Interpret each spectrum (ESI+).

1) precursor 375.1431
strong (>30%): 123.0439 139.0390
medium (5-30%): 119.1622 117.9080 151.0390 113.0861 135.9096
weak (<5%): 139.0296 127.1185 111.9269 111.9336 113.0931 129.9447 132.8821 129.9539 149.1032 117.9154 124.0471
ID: C20H23O7+; most likely C20H22O7 as [M+H]+. No structure assigned. RT = 10.1 min.
Structure candidates for C20H22O7 [M+H]+, most likely first: 14% kievitone, CC(C)(O)CCc1c(O)cc(O)c2c1OCC(c1ccc(O)cc1O)C2=O; 5% CC(CO)CCc1c(O)cc(O)c2c1OCC(c1ccc(O)cc1O)C2=O; 4% Cc1c(O)cc(C(=O)OC2Cc3c(O)cc(O)cc3OC2C(C)C)cc1O; 77% something else
Annotated peaks: 123.0439 C7H7O2+; 139.0390 C7H7O3+; 151.0390 C8H7O3+

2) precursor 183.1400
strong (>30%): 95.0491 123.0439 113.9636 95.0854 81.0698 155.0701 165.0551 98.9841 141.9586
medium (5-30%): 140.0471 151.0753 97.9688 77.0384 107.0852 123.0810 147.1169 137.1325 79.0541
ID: Small ions: 123.0810 C8H11O+. No confident formula. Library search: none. RT = 10.1 min

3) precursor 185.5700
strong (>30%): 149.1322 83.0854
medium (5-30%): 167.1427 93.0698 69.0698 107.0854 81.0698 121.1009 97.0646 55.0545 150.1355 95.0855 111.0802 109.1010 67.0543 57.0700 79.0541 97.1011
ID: No confident formula. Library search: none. RT = 10.1 min

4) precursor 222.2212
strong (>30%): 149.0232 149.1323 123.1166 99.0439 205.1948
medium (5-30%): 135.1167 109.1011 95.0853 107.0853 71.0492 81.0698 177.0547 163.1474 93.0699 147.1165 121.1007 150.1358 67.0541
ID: C15H28N+; most likely C15H24 as [M+NH4]+. No structure assigned. RT = 10.1 min.
Annotated peaks: 67.0541 C5H7+ loss of C10H21N; 81.0698 C6H9+ loss of C9H19N; 93.0699 C7H9+ loss of C8H19N; 95.0853 C7H11+ loss of C8H17N; 107.0853 C8H11+ loss of C7H17N; 109.1011 C8H13+ loss of C7H15N; 121.1007 C9H13+ loss of C6H15N; 123.1166 C9H15+ loss of C6H13N; 135.1167 C10H15+ loss of C5H13N; 149.1323 C11H17+ loss of C4H11N; 163.1474 C12H19+ loss of C3H9N; 205.1948 C15H25+ loss of NH3

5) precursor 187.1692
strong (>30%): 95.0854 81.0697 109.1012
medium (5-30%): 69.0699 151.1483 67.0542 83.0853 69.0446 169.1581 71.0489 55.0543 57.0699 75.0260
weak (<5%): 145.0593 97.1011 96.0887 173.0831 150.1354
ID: C11H23O2+; most likely C11H22O2 as [M+H]+. No structure assigned. RT = 10.1 min.
Annotated peaks: 55.0543 C4H7+ loss of C7H16O2; 57.0699 C4H9+ loss of C7H14O2; 67.0542 C5H7+ loss of C6H16O2; 69.0699 C5H9+ loss of C6H14O2; 71.0489 C4H7O+ loss of C7H16O; 81.0697 C6H9+ loss of C5H14O2; 83.0853 C6H11+ loss of C5H12O2; 95.0854 C7H11+ loss of C4H12O2; 109.1012 C8H13+ loss of C3H10O2; 151.1483 C11H19+ loss of 2 H2O; 169.1581 C11H21O+ loss of H2O

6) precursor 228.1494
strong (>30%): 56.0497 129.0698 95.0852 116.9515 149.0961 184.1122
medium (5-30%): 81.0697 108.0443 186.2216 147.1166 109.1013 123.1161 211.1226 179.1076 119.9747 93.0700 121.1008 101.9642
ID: Composition C14H18N3+; not identified further. RT = 10.1 min.
Structure candidates, most likely first: 30% Isopyrin, Cc1c(NC(C)C)c(=O)n(-c2ccccc2)n1C as [M+H-H2O]+; 9% NC1=NCC(CC2=Cc3ccccc3CC2)N1 as [M+H]+; 61% something else
Annotated peaks: 56.0497 C3H6N+ loss of C11H12N2; 81.0697 C6H9+ loss of C8H9N3; 93.0700 C7H9+ loss of C7H9N3; 95.0852 C7H11+ loss of C7H7N3; 109.1013 C8H13+ loss of C6H5N3; 121.1008 C9H13+ loss of C5H5N3; 123.1161 C9H15+ loss of C5H3N3; 129.0698 C10H9+ loss of C4H9N3; 147.1166 C11H15+ loss of C3H3N3; 184.1122 C13H14N+ loss of CH4N2; 211.1226 C14H15N2+ loss of NH3

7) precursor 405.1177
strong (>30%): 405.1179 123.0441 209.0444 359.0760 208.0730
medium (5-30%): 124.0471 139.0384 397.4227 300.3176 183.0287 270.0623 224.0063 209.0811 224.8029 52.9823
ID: Best ion formula, uncertain: C20H21O9+. RT = 10.2 min.
Annotated peaks: 123.0441 C7H7O2+; 139.0384 C7H7O3+; 183.0287 C8H7O5+; 208.0730 C11H12O4+•; 209.0444 C10H9O5+ loss of C10H12O4; 209.0811 C11H13O4+ loss of C9H8O5; 359.0760 C18H15O8+ loss of C2H6O; 405.1179 C20H21O9+ precursor

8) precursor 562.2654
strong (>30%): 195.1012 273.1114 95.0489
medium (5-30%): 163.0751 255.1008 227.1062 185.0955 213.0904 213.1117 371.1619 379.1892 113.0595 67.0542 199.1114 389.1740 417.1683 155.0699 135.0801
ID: Small ions: 67.0542 C5H7+. Ranked ion formulas (unconfirmed): C29H40NO10+ 0.46. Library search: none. RT = 10.2 min

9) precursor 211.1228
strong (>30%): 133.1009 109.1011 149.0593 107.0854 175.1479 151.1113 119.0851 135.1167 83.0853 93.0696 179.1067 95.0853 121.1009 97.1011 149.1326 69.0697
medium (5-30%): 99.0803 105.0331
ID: Best ion formula, uncertain: C14H15N2+. Another ion of the same compound would help confirm this. RT = 10.2 min

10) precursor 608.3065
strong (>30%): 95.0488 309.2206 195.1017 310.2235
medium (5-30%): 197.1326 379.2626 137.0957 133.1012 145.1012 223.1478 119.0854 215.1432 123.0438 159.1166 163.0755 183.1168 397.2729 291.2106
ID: Ranked ion formulas (unconfirmed): C31H46NO11+ 0.59. If right, neutral C31H42O11, [M+NH4]+. Under C31H46NO11+: fragments: 397.2729 C26H37O3+, 379.2626 C26H35O2+, 309.2206 C22H29O+, 291.2106 C22H27+, 223.1478 C17H19+, 215.1432 C15H19O+, 197.1326 C15H17+, 195.1017 C11H15O3+, 183.1168 C14H15+, 163.0755 C10H11O2+, 159.1166 C12H15+, 145.1012 C11H13+, 137.0957 C9H13O+, 133.1012 C10H13+, 123.0438 C7H7O2+, 119.0854 C9H11+, 95.0488 C6H7O+. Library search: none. RT = 10.2 min

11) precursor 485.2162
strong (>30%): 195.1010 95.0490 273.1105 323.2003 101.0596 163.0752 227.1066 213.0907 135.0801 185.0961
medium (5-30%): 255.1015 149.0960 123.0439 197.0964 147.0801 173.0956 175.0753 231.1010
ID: C27H33O8+; most likely C27H32O8 as [M+H]+. No structure assigned. This scan alone may not settle the call. RT = 10.2 min.
Structure candidates for C27H32O8 [M+H]+, most likely first: 35% COC(=O)CC1C(C)(C)C(=O)C2CC3(O)C4=CC(=O)OC(c5ccoc5)C4(C)CCC3C1(C)C2=O; 3% COC(=O)CC1C(C)(C)C(=O)C2(O)CC3C4=CC(=O)OC(c5ccoc5)C4(C)CCC3C1(C)C2=O; 62% something else
Annotated peaks: 95.0490 C6H7O+; 101.0596 C5H9O2+; 123.0439 C7H7O2+; 135.0801 C9H11O+; 147.0801 C10H11O+; 149.0960 C10H13O+; 163.0752 C10H11O2+; 173.0956 C12H13O+; 175.0753 C11H11O2+; 185.0961 C13H13O+; 195.1010 C11H15O3+; 197.0964 C14H13O+; 213.0907 C14H13O2+; 227.1066 C15H15O2+; 231.1010 C14H15O3+; 255.1015 C16H15O3+; 273.1105 C16H17O4+; 323.2003 C22H27O2+ loss of C5H6O6

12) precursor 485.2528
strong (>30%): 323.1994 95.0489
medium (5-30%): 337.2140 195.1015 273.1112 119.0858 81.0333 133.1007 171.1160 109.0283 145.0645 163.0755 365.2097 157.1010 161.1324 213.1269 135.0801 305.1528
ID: Best ion formula, uncertain: C28H37O7+. RT = 10.2 min.
Annotated peaks: 81.0333 C5H5O+; 95.0489 C6H7O+; 109.0283 C6H5O2+; 119.0858 C9H11+; 133.1007 C10H13+; 135.0801 C9H11O+; 145.0645 C10H9O+; 157.1010 C12H13+; 161.1324 C12H17+; 163.0755 C10H11O2+; 171.1160 C13H15+; 195.1015 C11H15O3+; 213.1269 C15H17O+; 273.1112 C16H17O4+; 305.1528 C21H21O2+ loss of C7H16O5; 323.1994 C22H27O2+ loss of C6H10O5; 337.2140 C23H29O2+ loss of C5H8O5; 365.2097 C24H29O3+ loss of C4H8O4

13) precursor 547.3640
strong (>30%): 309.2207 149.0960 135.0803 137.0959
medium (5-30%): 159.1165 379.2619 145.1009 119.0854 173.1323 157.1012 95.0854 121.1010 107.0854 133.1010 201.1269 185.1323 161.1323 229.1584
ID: C32H51O7+; most likely C32H50O7 as [M+H]+. No structure assigned. RT = 10.3 min.
Annotated peaks: 95.0854 C7H11+; 107.0854 C8H11+; 119.0854 C9H11+; 121.1010 C9H13+; 133.1010 C10H13+; 135.0803 C9H11O+; 137.0959 C9H13O+; 145.1009 C11H13+; 149.0960 C10H13O+; 157.1012 C12H13+; 159.1165 C12H15+; 161.1323 C12H17+; 173.1323 C13H17+; 185.1323 C14H17+; 201.1269 C14H17O+; 229.1584 C16H21O+; 309.2207 C22H29O+

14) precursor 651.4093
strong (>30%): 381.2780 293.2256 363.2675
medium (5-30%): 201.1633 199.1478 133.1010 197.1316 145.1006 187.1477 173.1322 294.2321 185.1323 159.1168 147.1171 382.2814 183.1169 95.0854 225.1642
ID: Best ion formula, uncertain: C36H59O10+. RT = 10.3 min.
Annotated peaks: 95.0854 C7H11+; 133.1010 C10H13+; 145.1006 C11H13+; 147.1171 C11H15+; 159.1168 C12H15+; 173.1322 C13H17+; 183.1169 C14H15+; 185.1323 C14H17+; 187.1477 C14H19+; 197.1316 C15H17+; 199.1478 C15H19+; 201.1633 C15H21+; 225.1642 C17H21+; 293.2256 C22H29+; 381.2780 C26H37O2+

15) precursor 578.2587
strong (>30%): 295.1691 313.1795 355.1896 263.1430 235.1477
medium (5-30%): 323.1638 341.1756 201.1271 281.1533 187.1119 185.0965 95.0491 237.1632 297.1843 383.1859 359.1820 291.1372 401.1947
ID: Best ion formula, uncertain: C29H40NO11+. RT = 10.3 min.
Annotated peaks: 95.0491 C6H7O+; 185.0965 C13H13O+; 187.1119 C13H15O+; 201.1271 C14H17O+; 235.1477 C18H19+; 237.1632 C18H21+; 263.1430 C19H19O+; 281.1533 C19H21O2+; 291.1372 C20H19O2+; 295.1691 C20H23O2+; 297.1843 C20H25O2+; 313.1795 C20H25O3+; 323.1638 C21H23O3+; 341.1756 C21H25O4+; 355.1896 C22H27O4+; 383.1859 C23H27O5+ loss of C6H13NO6; 401.1947 C23H29O6+ loss of C6H11NO5

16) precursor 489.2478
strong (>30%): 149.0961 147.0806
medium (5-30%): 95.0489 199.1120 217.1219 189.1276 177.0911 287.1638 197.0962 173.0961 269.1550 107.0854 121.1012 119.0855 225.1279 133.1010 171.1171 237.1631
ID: C27H37O8+; most likely C27H36O8 as [M+H]+. No structure assigned. RT = 10.3 min.
Annotated peaks: 95.0489 C6H7O+; 107.0854 C8H11+; 119.0855 C9H11+; 121.1012 C9H13+; 133.1010 C10H13+; 147.0806 C10H11O+; 149.0961 C10H13O+; 171.1171 C13H15+; 173.0961 C12H13O+; 177.0911 C11H13O2+; 189.1276 C13H17O+; 197.0962 C14H13O+; 199.1120 C14H15O+; 217.1219 C14H17O2+; 225.1279 C16H17O+; 237.1631 C18H21+; 287.1638 C18H23O3+

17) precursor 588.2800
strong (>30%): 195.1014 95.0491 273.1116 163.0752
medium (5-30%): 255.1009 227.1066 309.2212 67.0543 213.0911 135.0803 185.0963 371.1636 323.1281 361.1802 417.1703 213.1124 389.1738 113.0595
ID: Best ion formula, uncertain: C31H42NO10+. Another ion of the same compound would help confirm this. RT = 10.3 min.
Annotated peaks: 67.0543 C5H7+; 95.0491 C6H7O+; 113.0595 C6H9O2+; 135.0803 C9H11O+; 163.0752 C10H11O2+; 185.0963 C13H13O+; 195.1014 C11H15O3+; 213.0911 C14H13O2+; 213.1124 C11H17O4+; 227.1066 C15H15O2+; 255.1009 C16H15O3+; 273.1116 C16H17O4+; 309.2212 C22H29O+; 323.1281 C20H19O4+; 361.1802 C24H25O3+

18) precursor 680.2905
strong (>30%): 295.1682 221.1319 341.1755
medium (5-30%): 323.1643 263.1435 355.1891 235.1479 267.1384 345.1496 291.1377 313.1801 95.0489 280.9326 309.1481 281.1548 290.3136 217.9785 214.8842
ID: Best ion formula, uncertain: C33H46NO14+. RT = 10.3 min.
Annotated peaks: 95.0489 C6H7O+; 217.9785 C2H4NO11+; 221.1319 C17H17+; 235.1479 C18H19+; 263.1435 C19H19O+; 267.1384 C18H19O2+; 281.1548 C19H21O2+; 291.1377 C20H19O2+; 295.1682 C20H23O2+; 309.1481 C20H21O3+; 313.1801 C20H25O3+; 323.1643 C21H23O3+; 341.1755 C21H25O4+; 345.1496 C23H21O3+; 355.1891 C22H27O4+

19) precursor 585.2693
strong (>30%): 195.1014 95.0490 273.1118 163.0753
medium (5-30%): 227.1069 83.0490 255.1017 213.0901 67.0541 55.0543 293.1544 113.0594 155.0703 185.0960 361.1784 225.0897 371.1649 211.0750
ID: Best ion formula, uncertain: C32H41O10+. Another ion of the same compound would help confirm this. RT = 10.4 min.
Annotated peaks: 55.0543 C4H7+; 67.0541 C5H7+; 83.0490 C5H7O+; 95.0490 C6H7O+; 113.0594 C6H9O2+; 155.0703 C8H11O3+; 163.0753 C10H11O2+; 185.0960 C13H13O+; 195.1014 C11H15O3+; 211.0750 C14H11O2+; 213.0901 C14H13O2+; 225.0897 C15H13O2+; 227.1069 C15H15O2+; 255.1017 C16H15O3+; 273.1118 C16H17O4+; 293.1544 C20H21O2+; 361.1784 C24H25O3+

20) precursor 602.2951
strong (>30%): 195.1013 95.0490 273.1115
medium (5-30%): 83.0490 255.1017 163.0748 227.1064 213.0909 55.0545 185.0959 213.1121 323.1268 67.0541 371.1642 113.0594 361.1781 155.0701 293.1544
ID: C32H44NO10+; most likely C32H40O10 as [M+NH4]+. No structure assigned. RT = 10.4 min.
Structure candidates for C32H40O10 [M+NH4]+, most likely first: 10% CC=C(C)C(=O)OC1C2(O)CC3=C4CC(=O)OC(c5ccoc5)C4(C)CCC3C(C)(C2=O)C(C(O)C(=O)OC)C1(C)C; 5% CC=C(C)C(=O)OC1C2C(=O)C(C)(C(C(O)C(=O)OC)C1(C)C)C1CCC3(C)C(c4ccoc4)OC(=O)CC3C13OC23; 3% CC=C(C)C(=O)OC1C2(O)C=C3C4CC(=O)OC(c5ccoc5)C4(C)CCC3C(C)(C2=O)C(C(O)C(=O)OC)C1(C)C; 82% something else
Annotated peaks: 55.0545 C4H7+; 67.0541 C5H7+; 83.0490 C5H7O+; 95.0490 C6H7O+; 113.0594 C6H9O2+; 155.0701 C8H11O3+; 163.0748 C10H11O2+; 185.0959 C13H13O+; 195.1013 C11H15O3+; 213.0909 C14H13O2+; 213.1121 C11H17O4+; 227.1064 C15H15O2+; 255.1017 C16H15O3+; 273.1115 C16H17O4+; 293.1544 C20H21O2+; 323.1268 C20H19O4+; 361.1781 C24H25O3+

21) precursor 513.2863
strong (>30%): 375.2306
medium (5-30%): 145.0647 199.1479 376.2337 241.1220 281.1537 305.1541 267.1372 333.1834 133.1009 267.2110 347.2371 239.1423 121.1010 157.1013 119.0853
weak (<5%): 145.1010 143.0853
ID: Best ion formula, uncertain: C30H41O7+. RT = 10.4 min.
Annotated peaks: 119.0853 C9H11+; 121.1010 C9H13+; 133.1009 C10H13+; 143.0853 C11H11+; 145.0647 C10H9O+; 145.1010 C11H13+; 157.1013 C12H13+; 199.1479 C15H19+; 239.1423 C17H19O+; 241.1220 C16H17O2+; 267.1372 C18H19O2+; 267.2110 C20H27+; 281.1537 C19H21O2+; 305.1541 C21H21O2+; 333.1834 C23H25O2+ loss of C7H16O5; 347.2371 C25H31O+ loss of C5H10O6; 375.2306 C26H31O2+ loss of C4H10O5

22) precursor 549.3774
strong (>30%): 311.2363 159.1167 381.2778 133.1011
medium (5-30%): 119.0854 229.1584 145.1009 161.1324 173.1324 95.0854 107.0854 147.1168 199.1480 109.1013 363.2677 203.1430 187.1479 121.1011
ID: Best ion formula, uncertain: C32H53O7+. RT = 10.4 min.
Structure candidates for C32H52O7 [M+H]+, most likely first: 15% CC(=O)OCC1(C)C(O)CCC2(C)C1CCC1(C)C2CC=C2C3CC(C)(C)C(O)C(O)C3(CO)C(O)CC21C; 85% something else
Annotated peaks: 95.0854 C7H11+; 107.0854 C8H11+; 109.1013 C8H13+; 119.0854 C9H11+; 121.1011 C9H13+; 133.1011 C10H13+; 145.1009 C11H13+; 147.1168 C11H15+; 159.1167 C12H15+; 161.1324 C12H17+; 173.1324 C13H17+; 187.1479 C14H19+; 199.1480 C15H19+; 203.1430 C14H19O+; 229.1584 C16H21O+; 311.2363 C22H31O+

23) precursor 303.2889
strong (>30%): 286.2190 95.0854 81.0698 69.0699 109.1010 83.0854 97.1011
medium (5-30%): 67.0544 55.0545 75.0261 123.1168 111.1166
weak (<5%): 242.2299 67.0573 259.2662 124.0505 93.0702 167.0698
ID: Composition C18H39O3+; not identified further. Another ion of the same compound would help confirm this. RT = 10.4 min.
Annotated peaks: 55.0545 C4H7+; 67.0544 C5H7+; 69.0699 C5H9+; 81.0698 C6H9+; 83.0854 C6H11+; 95.0854 C7H11+; 97.1011 C7H13+; 109.1010 C8H13+ loss of C10H26O3; 111.1166 C8H15+ loss of C10H24O3; 123.1168 C9H15+ loss of C9H24O3

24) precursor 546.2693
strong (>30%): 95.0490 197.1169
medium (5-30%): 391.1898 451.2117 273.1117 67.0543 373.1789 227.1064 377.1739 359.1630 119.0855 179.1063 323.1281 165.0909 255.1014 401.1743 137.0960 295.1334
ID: Best ion formula, uncertain: C29H40NO9+. RT = 10.4 min.
Structure candidates for C29H36O9 [M+NH4]+, most likely first: 35% COC(=O)CC1C(C)(C)C(OC(C)=O)C2(O)C=C3C4CC(=O)OC(c5ccoc5)C4(C)CCC3C1(C)C2=O; 65% something else
Annotated peaks: 67.0543 C5H7+; 95.0490 C6H7O+; 119.0855 C9H11+; 137.0960 C9H13O+; 165.0909 C10H13O2+; 179.1063 C11H15O2+; 197.1169 C11H17O3+; 227.1064 C15H15O2+; 255.1014 C16H15O3+; 273.1117 C16H17O4+; 295.1334 C19H19O3+; 323.1281 C20H19O4+; 401.1743 C26H25O4+ loss of C3H15NO5; 451.2117 C27H31O6+ loss of C2H9NO3

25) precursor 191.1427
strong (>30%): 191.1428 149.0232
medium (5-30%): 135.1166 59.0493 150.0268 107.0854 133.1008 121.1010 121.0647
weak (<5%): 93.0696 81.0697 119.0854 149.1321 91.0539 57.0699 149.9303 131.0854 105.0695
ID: Composition C13H19O+; not identified further. RT = 10.4 min.
Annotated peaks: 57.0699 C4H9+ loss of C9H10O; 59.0493 C3H7O+ loss of C10H12; 81.0697 C6H9+ loss of C7H10O; 91.0539 C7H7+ loss of C6H12O; 93.0696 C7H9+ loss of C6H10O; 107.0854 C8H11+ loss of C5H8O; 119.0854 C9H11+ loss of C4H8O; 121.0647 C8H9O+ loss of C5H10; 121.1010 C9H13+ loss of C4H6O; 133.1008 C10H13+ loss of C3H6O; 135.1166 C10H15+ loss of C3H4O; 149.1321 C11H17+ loss of C2H2O; 191.1428 C13H19O+ precursor

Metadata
Listed for the study as a whole: Bacteria, Fungi
MS platform: Q Exactive Plus
Study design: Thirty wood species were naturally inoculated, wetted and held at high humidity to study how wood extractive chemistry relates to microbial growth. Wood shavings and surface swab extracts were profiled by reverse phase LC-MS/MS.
Extract: 50% methanol soak
Material: wood shavings extract
Method: reverse phase LC-MS/MS, Q Exactive Plus
Data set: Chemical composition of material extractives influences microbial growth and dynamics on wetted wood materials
Tags: metabolomics, built environment, wood
Repository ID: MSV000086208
